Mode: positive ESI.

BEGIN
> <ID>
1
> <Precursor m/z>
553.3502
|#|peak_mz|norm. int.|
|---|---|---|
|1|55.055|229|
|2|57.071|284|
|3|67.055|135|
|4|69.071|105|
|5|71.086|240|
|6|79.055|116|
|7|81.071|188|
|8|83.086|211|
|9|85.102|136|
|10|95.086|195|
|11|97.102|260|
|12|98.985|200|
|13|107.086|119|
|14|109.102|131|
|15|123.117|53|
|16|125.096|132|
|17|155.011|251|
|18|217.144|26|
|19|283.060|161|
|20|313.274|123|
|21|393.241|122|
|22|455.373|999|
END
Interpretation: Mass differences fit H3PO4 to 455.373. Ranked ion formulas (unconfirmed): C27H54O9P+ (score 0.53, explains 67%). The first would be C27H53O9P as [M+H]+. If C27H54O9P+: assigned ions: 455.373 C27H51O5+, 393.241 C19H38O6P+, 313.274 C19H37O3+, 155.011 C3H8O5P+, 125.096 C8H13O+, 123.117 C9H15+, 109.102 C8H13+, 107.086 C8H11+, 98.985 H4O4P+, 97.102 C7H13+, 95.086 C7H11+, 85.102 C6H13+, 83.086 C6H11+, 81.071 C6H9+, 79.055 C6H7+, 71.086 C5H11+, 69.071 C5H9+, 67.055 C5H7+, 57.071 C4H9+, 55.055 C4H7+. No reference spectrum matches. Collision energy 27.5.

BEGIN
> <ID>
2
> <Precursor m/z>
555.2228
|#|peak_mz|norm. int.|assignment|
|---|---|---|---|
|1|95.050|139|C6H7O+|
|2|107.050|118|C7H7O+|
|3|137.060|349|C8H9O2+|
|4|151.039|727|C8H7O3+|
|5|151.076|118|C9H11O2+|
|6|161.060|247|C10H9O2+|
|7|165.055|113|C9H9O3+|
|8|178.063|111|C10H10O3+•|
|9|189.091|133|C12H13O2+|
|10|195.065|100|C10H11O4+|
|11|253.086|226|C16H13O3+|
|12|279.101|150|C18H15O3+|
|13|283.098|197|C17H15O4+|
|14|297.112|371|C18H17O4+|
|15|311.126|104||
|16|320.092|98||
|17|327.123|150|C19H19O5+|
|18|329.138|999|C19H21O5+|
|19|330.147|115|C19H22O5+•|
|20|334.105|57||
|21|342.146|109|C20H22O5+•|
|22|525.210|149|C29H33O9+ (CH2O lost)|
END
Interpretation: Ion C30H35O10+, likely [M+H]+ of C30H34O10; structure open. Confidence 0.86. Collision energy 27.5.
Ranked candidates for C30H34O10 [M+H]+: 0.15 COc1cc(C(=O)C(CO)Oc2ccc(C3Oc4c(OC)cc(CCCO)cc4C3CO)cc2OC)ccc1O (in silico); 0.85 not listed

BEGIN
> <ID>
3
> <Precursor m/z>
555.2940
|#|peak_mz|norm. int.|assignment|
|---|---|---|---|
|1|55.055|45|C4H7+|
|2|57.034|60|C3H5O+|
|3|57.071|321|C4H9+|
|4|67.055|112|C5H7+|
|5|69.071|74|C5H9+|
|6|71.086|256|C5H11+|
|7|81.034|55|C5H5O+|
|8|81.071|153|C6H9+|
|9|83.086|85|C6H11+|
|10|85.102|164|C6H13+|
|11|95.086|216|C7H11+|
|12|98.985|657|H4O4P+|
|13|109.029|30||
|14|109.102|107|C8H13+|
|15|155.010|999|C3H8O5P+|
|16|239.236|49|C16H31O+|
|17|313.274|724|C19H37O3+|
|18|317.063|80|C9H18O10P+|
|19|393.240|149|C19H38O6P+|
|20|401.289|72|C22H41O6+|
|21|537.281|138|C25H46O10P+ (H2O lost)|
|22|555.287|27||
END
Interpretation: Likely the lipid LPI 16:0 (C25H49O12P, [M+H-H2O]+). Confidence 0.82. Collision energy 27.5.

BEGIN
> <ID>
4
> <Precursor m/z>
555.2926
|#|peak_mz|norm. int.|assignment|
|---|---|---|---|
|1|55.055|40|C4H7+|
|2|57.034|56|C3H5O+|
|3|57.071|339|C4H9+|
|4|67.055|91|C5H7+|
|5|69.071|57|C5H9+|
|6|71.086|284|C5H11+|
|7|81.034|69|C5H5O+|
|8|81.071|126|C6H9+|
|9|83.086|108|C6H11+|
|10|85.102|152|C6H13+|
|11|95.086|232|C7H11+|
|12|97.102|39||
|13|98.985|722|H4O4P+|
|14|109.029|43|C6H5O2+|
|15|109.102|97|C8H13+|
|16|155.010|999|C3H8O5P+|
|17|239.237|61|C16H31O+|
|18|313.274|669|C19H37O3+|
|19|317.063|91|C9H18O10P+|
|20|393.240|138|C19H38O6P+|
|21|401.290|84|C22H41O6+|
|22|537.282|197|C25H46O10P+ (H2O lost)|
END
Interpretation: Likely the lipid LPI 16:0 (C25H49O12P, [M+H-H2O]+). Confidence 0.82. Collision energy 27.5.

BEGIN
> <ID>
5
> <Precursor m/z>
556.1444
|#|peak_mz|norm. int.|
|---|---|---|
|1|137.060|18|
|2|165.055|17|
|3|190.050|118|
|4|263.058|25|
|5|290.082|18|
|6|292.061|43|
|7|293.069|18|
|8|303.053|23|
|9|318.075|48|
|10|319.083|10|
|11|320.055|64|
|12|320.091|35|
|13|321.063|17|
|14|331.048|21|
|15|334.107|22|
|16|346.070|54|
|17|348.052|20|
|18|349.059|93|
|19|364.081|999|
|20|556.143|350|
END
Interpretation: Ranked ion formulas (unconfirmed): C27H26NO12+ (score 0.77, explains 97%); C19H30N3O14S+ (score 0.10, explains 100%). If C27H26NO12+: main product ions: 364.081 C20H14NO6+, 346.070 C20H12NO5+, 320.055 C18H10NO5+, 318.075 C19H12NO4+, 292.061 C17H10NO4+, 190.050 C10H8NO3+. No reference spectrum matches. Collision energy 27.5.

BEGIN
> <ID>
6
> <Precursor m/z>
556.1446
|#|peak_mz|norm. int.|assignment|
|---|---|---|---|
|1|308.092|999|C18H14NO4+|
|2|512.157|10||
|3|556.145|240|C27H26NO12+ (precursor)|
END
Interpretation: Tentative composition C27H26NO12+. Confidence 0.57. Collision energy 27.5.

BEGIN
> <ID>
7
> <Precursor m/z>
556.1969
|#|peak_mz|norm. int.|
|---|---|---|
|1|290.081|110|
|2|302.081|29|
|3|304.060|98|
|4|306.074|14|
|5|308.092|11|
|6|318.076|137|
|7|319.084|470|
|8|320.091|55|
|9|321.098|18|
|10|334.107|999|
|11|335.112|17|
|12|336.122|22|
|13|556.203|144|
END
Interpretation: Ranked ion formulas (unconfirmed): C32H30NO8+ (score 0.67, explains 100%). If C32H30NO8+: assigned ions: 334.107 C20H16NO4+, 320.091 C19H14NO4+, 318.076 C19H12NO4+, 304.060 C18H10NO4+, 290.081 C18H12NO3+. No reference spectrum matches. Collision energy 27.5.

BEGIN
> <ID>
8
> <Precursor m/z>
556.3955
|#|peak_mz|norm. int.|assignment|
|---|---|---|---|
|1|56.050|31||
|2|67.055|17||
|3|69.071|24||
|4|95.086|19||
|5|109.102|65|C8H13+|
|6|137.096|30||
|7|153.139|33||
|8|154.123|999|C9H16NO+|
|9|156.102|19||
|10|171.149|471|C9H19N2O+|
|11|182.154|29||
|12|210.185|41|C13H24NO+|
|13|212.165|18||
|14|291.206|20||
|15|309.217|36||
|16|320.092|21||
|17|327.228|273|C17H31N2O4+|
|18|334.107|24||
|19|347.270|20||
|20|348.253|19||
|21|365.278|33||
|22|383.290|286|C21H39N2O4+|
END
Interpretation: Tentative composition C29H54N3O7+. Confidence 0.82. Collision energy 27.5.
Ranked candidates for C29H53N3O7 [M+H]+: 0.18 CCC(CCCCC(=O)OC(CNC(=O)C(CC)CC)CNC(=O)C(CC)CC)COC(=O)CCC(=O)NC; 0.82 not listed

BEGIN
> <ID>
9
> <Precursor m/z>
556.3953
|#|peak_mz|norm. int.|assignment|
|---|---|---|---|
|1|56.050|55|C3H6N+|
|2|69.071|26||
|3|95.086|29||
|4|109.102|68|C8H13+|
|5|153.139|42|C9H17N2+|
|6|154.123|999|C9H16NO+|
|7|168.138|25||
|8|170.118|36||
|9|171.149|500|C9H19N2O+|
|10|182.154|360|C11H20NO+|
|11|196.170|279|C12H22NO+|
|12|199.181|76|C11H23N2O+|
|13|213.196|65|C12H25N2O+|
|14|305.223|26||
|15|319.083|30||
|16|333.253|26||
|17|334.107|91||
|18|341.243|221|C18H33N2O4+|
|19|351.264|30||
|20|355.259|188|C19H35N2O4+|
|21|369.275|327|C20H37N2O4+|
|22|383.290|169|C21H39N2O4+|
END
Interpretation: Ion C29H54N3O7+, likely [M+H]+ of C29H53N3O7; structure open. Confidence 0.79. Collision energy 27.5.

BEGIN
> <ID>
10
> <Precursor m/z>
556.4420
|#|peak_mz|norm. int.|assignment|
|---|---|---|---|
|1|81.071|36||
|2|89.060|999|C4H9O2+|
|3|95.086|46|C7H11+|
|4|116.957|33||
|5|133.086|271|C6H13O3+|
|6|135.117|38||
|7|136.893|30||
|8|177.112|46|C8H17O4+|
|9|327.204|34||
|10|371.228|544|C16H35O9+|
|11|539.416|35||
|12|556.437|288|C28H62NO9+ (precursor)|
END
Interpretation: [M+NH4]+ of C28H58O9; probably Octaethylene glycol monododecyl ether, CCCCCCCCCCCCOCCOCCOCCOCCOCCOCCOCCOCCO or a near isomer. Class: Organooxygen compounds. Confidence 0.73. Collision energy 27.5.
Ranked candidates for C28H58O9 [M+NH4]+: 0.73 Octaethylene glycol monododecyl ether, CCCCCCCCCCCCOCCOCCOCCOCCOCCOCCOCCOCCO; 0.27 not listed

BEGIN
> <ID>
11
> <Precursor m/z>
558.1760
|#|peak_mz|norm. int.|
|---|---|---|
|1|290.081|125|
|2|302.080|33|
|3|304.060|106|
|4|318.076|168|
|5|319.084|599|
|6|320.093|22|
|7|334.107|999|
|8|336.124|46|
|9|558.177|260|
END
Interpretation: Ranked ion formulas (unconfirmed): C31H28NO9+ (score 0.65, explains 100%). The first would be C31H27NO9 as [M+H]+. If C31H28NO9+: fragments: 336.124 C20H18NO4+, 334.107 C20H16NO4+, 318.076 C19H12NO4+, 304.060 C18H10NO4+, 290.081 C18H12NO3+. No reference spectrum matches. Collision energy 27.5.

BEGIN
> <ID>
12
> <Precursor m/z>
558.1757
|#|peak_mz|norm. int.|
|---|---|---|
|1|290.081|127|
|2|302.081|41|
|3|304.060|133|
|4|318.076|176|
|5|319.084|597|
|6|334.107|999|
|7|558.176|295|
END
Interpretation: Ranked ion formulas (unconfirmed): C31H28NO9+ (score 0.68, explains 100%). The first would be C31H27NO9 as [M+H]+. If C31H28NO9+: fragments: 334.107 C20H16NO4+, 318.076 C19H12NO4+, 304.060 C18H10NO4+, 302.081 C19H12NO3+, 290.081 C18H12NO3+. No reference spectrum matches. Collision energy 27.5.

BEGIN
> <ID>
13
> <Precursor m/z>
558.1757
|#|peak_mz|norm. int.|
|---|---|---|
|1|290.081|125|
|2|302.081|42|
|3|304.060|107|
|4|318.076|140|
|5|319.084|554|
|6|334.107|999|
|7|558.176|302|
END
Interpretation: Ranked ion formulas (unconfirmed): C31H28NO9+ (score 0.68, explains 100%). The first would be C31H27NO9 as [M+H]+. If C31H28NO9+: fragment formulas: 334.107 C20H16NO4+, 318.076 C19H12NO4+, 304.060 C18H10NO4+, 302.081 C19H12NO3+, 290.081 C18H12NO3+. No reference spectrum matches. Collision energy 27.5.

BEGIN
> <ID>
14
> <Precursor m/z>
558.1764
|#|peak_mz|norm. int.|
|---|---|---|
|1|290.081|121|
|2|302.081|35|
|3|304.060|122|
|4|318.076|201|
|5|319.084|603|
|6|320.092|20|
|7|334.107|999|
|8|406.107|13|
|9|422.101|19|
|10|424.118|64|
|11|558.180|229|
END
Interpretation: Ranked ion formulas (unconfirmed): C31H28NO9+ (score 0.58, explains 100%). The first would be C31H27NO9 as [M+H]+. If C31H28NO9+: main product ions: 424.118 C26H18NO5+, 334.107 C20H16NO4+, 318.076 C19H12NO4+, 304.060 C18H10NO4+, 290.081 C18H12NO3+. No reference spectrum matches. Collision energy 27.5.

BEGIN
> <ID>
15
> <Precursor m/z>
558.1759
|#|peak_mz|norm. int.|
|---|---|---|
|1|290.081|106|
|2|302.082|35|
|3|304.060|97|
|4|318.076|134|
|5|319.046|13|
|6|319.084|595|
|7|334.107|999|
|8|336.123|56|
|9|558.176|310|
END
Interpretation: Ranked ion formulas (unconfirmed): C31H28NO9+ (score 0.68, explains 100%). The first would be C31H27NO9 as [M+H]+. If C31H28NO9+: fragment formulas: 336.123 C20H18NO4+, 334.107 C20H16NO4+, 318.076 C19H12NO4+, 304.060 C18H10NO4+, 290.081 C18H12NO3+. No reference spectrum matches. Collision energy 27.5.

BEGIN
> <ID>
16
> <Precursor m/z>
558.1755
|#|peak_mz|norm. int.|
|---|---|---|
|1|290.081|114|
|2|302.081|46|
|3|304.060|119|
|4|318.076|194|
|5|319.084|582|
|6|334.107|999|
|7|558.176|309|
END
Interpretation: Ranked ion formulas (unconfirmed): C31H28NO9+ (score 0.61, explains 100%). The first would be C31H27NO9 as [M+H]+. If C31H28NO9+: fragments: 334.107 C20H16NO4+, 318.076 C19H12NO4+, 304.060 C18H10NO4+, 302.081 C19H12NO3+, 290.081 C18H12NO3+. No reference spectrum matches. Collision energy 27.5.

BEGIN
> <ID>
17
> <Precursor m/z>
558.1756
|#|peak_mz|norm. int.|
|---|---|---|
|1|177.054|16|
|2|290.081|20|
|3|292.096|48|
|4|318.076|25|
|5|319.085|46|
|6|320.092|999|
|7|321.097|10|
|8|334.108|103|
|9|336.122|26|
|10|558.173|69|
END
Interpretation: Ranked ion formulas (unconfirmed): C31H28NO9+ (score 0.64, explains 95%). The first would be C31H27NO9 as [M+H]+. If C31H28NO9+: peaks explained: 334.108 C20H16NO4+, 320.092 C19H14NO4+, 292.096 C18H14NO3+. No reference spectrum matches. Collision energy 27.5.

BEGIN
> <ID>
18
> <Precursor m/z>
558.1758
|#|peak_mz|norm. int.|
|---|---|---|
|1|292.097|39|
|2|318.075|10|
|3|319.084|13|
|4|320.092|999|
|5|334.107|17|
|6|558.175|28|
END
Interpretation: Ranked ion formulas (unconfirmed): C31H28NO9+ (score 0.68, explains 100%). The first would be C31H27NO9 as [M+H]+. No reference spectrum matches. Collision energy 27.5.

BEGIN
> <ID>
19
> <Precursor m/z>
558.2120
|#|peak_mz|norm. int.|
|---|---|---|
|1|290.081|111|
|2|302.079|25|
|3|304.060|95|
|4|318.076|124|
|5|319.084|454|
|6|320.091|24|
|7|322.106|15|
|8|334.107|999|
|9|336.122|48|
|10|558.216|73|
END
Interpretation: Ranked ion formulas (unconfirmed): C32H32NO8+ (score 0.68, explains 100%). The first would be C32H31NO8 as [M+H]+. If C32H32NO8+: assigned ions: 336.122 C20H18NO4+, 334.107 C20H16NO4+, 318.076 C19H12NO4+, 304.060 C18H10NO4+, 290.081 C18H12NO3+. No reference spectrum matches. Collision energy 27.5.

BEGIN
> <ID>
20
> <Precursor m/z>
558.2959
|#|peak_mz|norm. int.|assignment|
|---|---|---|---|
|1|81.071|85|C6H9+|
|2|83.086|58|C6H11+|
|3|86.097|320|C5H12N+|
|4|95.086|62|C7H11+|
|5|104.107|974|C5H14NO+|
|6|220.819|58||
|7|320.091|207||
|8|354.667|57||
|9|420.270|68||
|10|499.220|186|C23H41KO7P+ (C3H9N lost)|
|11|558.295|999|C26H50KNO7P+ (precursor)|
END
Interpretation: A weak lead: LPC 18:2, C26H50NO7P, [M+K]+. Confidence 0.56. Collision energy 27.5.

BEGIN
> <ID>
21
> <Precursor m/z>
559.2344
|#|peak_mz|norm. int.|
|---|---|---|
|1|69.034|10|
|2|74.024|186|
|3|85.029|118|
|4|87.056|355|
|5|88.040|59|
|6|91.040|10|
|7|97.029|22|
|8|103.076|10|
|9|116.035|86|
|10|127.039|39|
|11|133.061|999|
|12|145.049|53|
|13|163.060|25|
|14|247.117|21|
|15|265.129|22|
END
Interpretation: Low-mass fragments fit 116.035 C4H6NO3+, 88.040 C3H6NO2+, 87.056 C3H7N2O+, 85.029 C4H5O2+. Ranked ion formulas (unconfirmed): C21H39N2O15+ (score 0.41, explains 87%). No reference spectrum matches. Collision energy 27.5.

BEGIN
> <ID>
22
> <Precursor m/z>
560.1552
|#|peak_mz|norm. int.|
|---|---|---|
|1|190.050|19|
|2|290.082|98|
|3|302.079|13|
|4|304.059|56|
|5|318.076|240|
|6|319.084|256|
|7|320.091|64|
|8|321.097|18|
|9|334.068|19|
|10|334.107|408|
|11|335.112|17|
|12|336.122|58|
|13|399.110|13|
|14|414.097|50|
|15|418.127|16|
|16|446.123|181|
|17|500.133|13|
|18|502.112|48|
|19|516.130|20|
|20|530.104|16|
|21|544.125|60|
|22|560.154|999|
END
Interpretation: Mass differences fit C6H10O4 to 414.097. Ranked ion formulas (unconfirmed): C30H26NO10+ (score 0.67, explains 97%). If C30H26NO10+: assigned ions: 544.125 C29H22NO10+, 516.130 C28H22NO9+, 502.112 C27H20NO9+, 446.123 C25H20NO7+, 414.097 C24H16NO6+, 336.122 C20H18NO4+, 334.107 C20H16NO4+, 320.091 C19H14NO4+, 318.076 C19H12NO4+, 304.059 C18H10NO4+, 290.082 C18H12NO3+, 190.050 C10H8NO3+. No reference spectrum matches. Collision energy 27.5.

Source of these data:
Study organism: Coptis chinensis
Acquired on: Q Exactive
Data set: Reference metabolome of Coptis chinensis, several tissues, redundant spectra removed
